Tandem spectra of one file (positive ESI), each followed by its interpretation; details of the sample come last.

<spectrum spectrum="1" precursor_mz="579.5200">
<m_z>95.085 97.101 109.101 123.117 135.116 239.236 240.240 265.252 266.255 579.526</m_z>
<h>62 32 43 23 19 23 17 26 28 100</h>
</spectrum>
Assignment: Low-mass fragments fit 135.116 C10H15+, 123.117 C9H15+, 109.101 C8H13+, 97.101 C7H13+, 95.085 C7H11+. tR 71.6 min.

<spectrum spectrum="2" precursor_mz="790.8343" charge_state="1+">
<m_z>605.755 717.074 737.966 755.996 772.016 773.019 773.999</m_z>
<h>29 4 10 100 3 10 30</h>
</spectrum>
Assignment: Best ion formula, uncertain: C53H108NO2+. A better scan would help confirm this. Much of the strong signal is not assigned to this ion. tR 71.7 min.

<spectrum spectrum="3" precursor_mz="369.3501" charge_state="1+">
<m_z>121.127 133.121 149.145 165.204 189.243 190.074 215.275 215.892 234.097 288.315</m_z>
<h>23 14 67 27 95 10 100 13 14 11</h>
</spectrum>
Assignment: Composition C27H45+; not identified further. A better scan would help confirm this. Much of the strong signal is not assigned to this ion. tR 71.8 min.

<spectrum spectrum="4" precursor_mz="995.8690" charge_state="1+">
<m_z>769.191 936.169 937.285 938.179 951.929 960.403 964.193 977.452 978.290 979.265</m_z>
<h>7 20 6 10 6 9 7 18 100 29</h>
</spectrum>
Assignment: Best ion formula, uncertain: C63H115N2O6+. This ion alone may not settle the call. tR 71.9 min.

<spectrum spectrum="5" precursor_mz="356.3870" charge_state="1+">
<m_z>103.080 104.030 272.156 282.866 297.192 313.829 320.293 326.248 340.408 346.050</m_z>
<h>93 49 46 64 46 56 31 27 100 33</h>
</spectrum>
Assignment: Best ion formula, uncertain: C23H50NO+. A better scan would help confirm this. Much of the strong signal is not assigned to this ion. tR 71.8 min.

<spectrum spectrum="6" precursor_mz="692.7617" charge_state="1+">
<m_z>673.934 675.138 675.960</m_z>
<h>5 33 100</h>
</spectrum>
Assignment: Reads as inorganic or metal-containing ion. A better scan would help confirm this. tR 71.4 min.

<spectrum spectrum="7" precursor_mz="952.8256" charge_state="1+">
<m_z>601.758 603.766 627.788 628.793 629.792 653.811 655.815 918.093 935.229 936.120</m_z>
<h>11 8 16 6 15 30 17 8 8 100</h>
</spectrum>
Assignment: Best ion formula, uncertain: C61H110NO6+. A better scan would help confirm this. Much of the strong signal is not assigned to this ion. tR 71.2 min.

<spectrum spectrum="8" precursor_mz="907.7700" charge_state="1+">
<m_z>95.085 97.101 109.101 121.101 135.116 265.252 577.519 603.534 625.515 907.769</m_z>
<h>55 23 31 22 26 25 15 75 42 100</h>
<ion>"C7H11+" "C7H13+" "C8H13+" "C9H13+" "C10H15+" "C18H33O+" "" "" "" "precursor"</ion>
</spectrum>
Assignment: Best ion formula, uncertain: C57H104NaO6+. tR 71.6 min.

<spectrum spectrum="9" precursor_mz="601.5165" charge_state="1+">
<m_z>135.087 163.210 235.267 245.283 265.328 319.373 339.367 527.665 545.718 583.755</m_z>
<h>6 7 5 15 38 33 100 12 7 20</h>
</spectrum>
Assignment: Composition C39H69O4+; not identified further. A better scan would help confirm this. Much of the strong signal is not assigned to this ion. tR 71.9 min.

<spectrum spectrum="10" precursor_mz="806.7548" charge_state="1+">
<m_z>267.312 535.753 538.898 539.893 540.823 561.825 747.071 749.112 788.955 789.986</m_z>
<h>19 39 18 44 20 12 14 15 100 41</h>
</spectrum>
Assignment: Best ion formula, uncertain: C51H100NO5+. A better scan would help confirm this. tR 71.2 min.

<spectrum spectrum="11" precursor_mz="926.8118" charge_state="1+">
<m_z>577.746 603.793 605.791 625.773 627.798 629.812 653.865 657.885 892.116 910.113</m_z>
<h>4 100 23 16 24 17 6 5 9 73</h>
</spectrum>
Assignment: Best ion formula, uncertain: C59H108NO6+. tR 71.5 min.

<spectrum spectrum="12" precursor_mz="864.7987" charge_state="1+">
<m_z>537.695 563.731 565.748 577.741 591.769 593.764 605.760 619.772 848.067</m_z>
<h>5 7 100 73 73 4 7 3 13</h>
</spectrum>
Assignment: Composition C54H106NO6+; not identified further. A better scan would help confirm this. tR 71.6 min.

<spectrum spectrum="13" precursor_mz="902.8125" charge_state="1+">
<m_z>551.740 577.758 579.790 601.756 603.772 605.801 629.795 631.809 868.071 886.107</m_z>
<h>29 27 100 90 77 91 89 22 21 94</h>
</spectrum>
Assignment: Best ion formula, uncertain: C57H108NO6+. tR 71.9 min.

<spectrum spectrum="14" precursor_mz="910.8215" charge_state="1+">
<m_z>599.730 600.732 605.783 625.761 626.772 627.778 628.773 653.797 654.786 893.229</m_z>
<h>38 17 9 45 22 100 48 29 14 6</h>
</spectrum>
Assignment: Best ion formula, uncertain: C59H108NO5+. A better scan would help confirm this. tR 72.1 min.

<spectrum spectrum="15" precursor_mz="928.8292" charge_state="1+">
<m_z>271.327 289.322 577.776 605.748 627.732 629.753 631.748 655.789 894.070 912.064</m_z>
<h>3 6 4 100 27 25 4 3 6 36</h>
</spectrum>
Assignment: Best ion formula, uncertain: C59H110NO6+. tR 72.0 min.

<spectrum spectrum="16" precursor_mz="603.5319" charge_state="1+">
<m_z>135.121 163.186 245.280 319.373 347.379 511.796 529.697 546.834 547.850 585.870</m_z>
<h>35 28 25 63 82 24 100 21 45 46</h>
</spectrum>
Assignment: Best ion formula, uncertain: C39H71O4+. tR 71.7 min.

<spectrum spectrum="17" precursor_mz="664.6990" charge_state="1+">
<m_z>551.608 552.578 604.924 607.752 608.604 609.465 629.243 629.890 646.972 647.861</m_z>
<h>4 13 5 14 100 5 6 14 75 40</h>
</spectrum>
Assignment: Reads as inorganic or metal-containing ion. A better scan would help confirm this. tR 71.2 min.

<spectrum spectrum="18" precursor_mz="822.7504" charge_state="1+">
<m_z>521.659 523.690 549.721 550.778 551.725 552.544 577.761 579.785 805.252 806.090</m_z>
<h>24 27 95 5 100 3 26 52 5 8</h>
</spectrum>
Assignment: Composition C51H100NO6+; not identified further. A better scan would help confirm this. tR 71.2 min.

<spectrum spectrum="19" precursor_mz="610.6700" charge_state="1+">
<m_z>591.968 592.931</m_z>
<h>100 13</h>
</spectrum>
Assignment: Reads as inorganic or metal-containing ion. A better scan would help confirm this. tR 71.7 min.

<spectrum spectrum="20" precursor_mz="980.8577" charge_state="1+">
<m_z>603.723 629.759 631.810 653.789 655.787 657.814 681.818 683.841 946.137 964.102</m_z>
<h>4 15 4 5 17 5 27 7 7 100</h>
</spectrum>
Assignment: Best ion formula, uncertain: C63H114NO6+. A better scan would help confirm this. Much of the strong signal is not assigned to this ion. tR 71.9 min.

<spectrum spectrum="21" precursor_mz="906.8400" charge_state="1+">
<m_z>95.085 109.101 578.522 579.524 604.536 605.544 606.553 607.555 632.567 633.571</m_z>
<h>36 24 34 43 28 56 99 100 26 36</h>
<ion>"C7H11+" "C8H13+" "" "" "" "" "" "" "" "C40H75NO4+•"</ion>
</spectrum>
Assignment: Best ion formula, uncertain: C57H112NO6+. Class: Glycerolipids. tR 72.1 min.

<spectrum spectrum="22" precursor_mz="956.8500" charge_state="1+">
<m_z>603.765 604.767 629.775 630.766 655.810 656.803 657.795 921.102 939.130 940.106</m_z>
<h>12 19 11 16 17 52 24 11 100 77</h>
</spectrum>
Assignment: Best ion formula, uncertain: C61H112NO6+. The selected precursor is its M+2 isotope peak. tR 71.7 min.

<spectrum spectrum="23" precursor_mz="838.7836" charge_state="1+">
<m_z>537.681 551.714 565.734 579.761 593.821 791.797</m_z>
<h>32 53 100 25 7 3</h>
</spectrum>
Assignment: Best ion formula, uncertain: C52H104NO6+. tR 71.8 min.

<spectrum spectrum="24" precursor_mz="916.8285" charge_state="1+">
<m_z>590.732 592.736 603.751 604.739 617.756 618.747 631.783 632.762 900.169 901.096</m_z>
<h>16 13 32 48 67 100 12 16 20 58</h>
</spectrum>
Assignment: Best ion formula, uncertain: C58H110NO6+. tR 71.9 min.

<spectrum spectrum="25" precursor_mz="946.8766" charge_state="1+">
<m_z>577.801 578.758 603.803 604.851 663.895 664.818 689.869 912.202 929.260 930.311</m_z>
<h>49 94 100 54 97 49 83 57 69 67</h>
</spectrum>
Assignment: Best ion formula, uncertain: C60H116NO6+. tR 71.5 min.

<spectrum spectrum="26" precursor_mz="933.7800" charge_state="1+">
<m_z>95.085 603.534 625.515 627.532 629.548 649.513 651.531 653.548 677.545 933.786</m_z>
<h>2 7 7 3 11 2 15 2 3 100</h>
<ion>"C7H11+" "" "" "" "" "C41H70NaO4+" "" "" "C43H74NaO4+" "precursor"</ion>
</spectrum>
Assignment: Best ion formula, uncertain: C59H106NaO6+. tR 71.8 min.

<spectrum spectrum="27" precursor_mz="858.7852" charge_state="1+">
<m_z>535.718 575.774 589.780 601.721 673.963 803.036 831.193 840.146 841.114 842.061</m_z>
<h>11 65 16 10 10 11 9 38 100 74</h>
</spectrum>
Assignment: Best ion formula, uncertain: C55H104NO5+. A better scan would help confirm this. Much of the strong signal is not assigned to this ion. tR 71.7 min.

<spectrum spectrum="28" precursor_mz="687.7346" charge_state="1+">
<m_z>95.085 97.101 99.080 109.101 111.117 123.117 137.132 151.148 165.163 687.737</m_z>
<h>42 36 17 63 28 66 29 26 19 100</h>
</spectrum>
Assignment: Low-mass fragments fit 165.163 C12H21+, 151.148 C11H19+, 137.132 C10H17+, 123.117 C9H15+, 111.117 C8H15+, 109.101 C8H13+, 97.101 C7H13+, 95.085 C7H11+. Candidate ion formulas, none certain: C48H95O+ (score 0.50, explains 100%). tR 71.9 min.

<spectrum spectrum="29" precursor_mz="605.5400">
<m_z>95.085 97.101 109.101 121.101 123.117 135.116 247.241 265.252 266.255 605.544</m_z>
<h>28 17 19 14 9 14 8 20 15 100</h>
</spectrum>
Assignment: Low-mass fragments fit 135.116 C10H15+, 123.117 C9H15+, 121.101 C9H13+, 109.101 C8H13+, 97.101 C7H13+, 95.085 C7H11+. Candidate ion formulas, none certain: C39H74O2P+ (score 0.78, explains 75%). Top candidate: [M+H]+ of C39H73O2P. tR 71.6 min.

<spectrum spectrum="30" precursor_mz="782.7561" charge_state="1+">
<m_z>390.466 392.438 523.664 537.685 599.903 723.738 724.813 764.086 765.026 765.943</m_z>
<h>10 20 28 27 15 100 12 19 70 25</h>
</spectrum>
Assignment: Best ion formula, uncertain: C49H100NO5+. tR 71.9 min.

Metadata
Organism: Homo sapiens
MS platform: LTQ Orbitrap Velos
Preparation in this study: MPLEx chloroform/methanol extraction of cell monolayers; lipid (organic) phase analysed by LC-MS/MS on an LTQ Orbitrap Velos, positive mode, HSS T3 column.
Sample: material: primary human airway epithelial cells; time: 12 h; treatment: icMERS-CoV infection; method: lipidomics LC-MS/MS positive mode, HSS T3 column, LTQ Orbitrap Velos
Title: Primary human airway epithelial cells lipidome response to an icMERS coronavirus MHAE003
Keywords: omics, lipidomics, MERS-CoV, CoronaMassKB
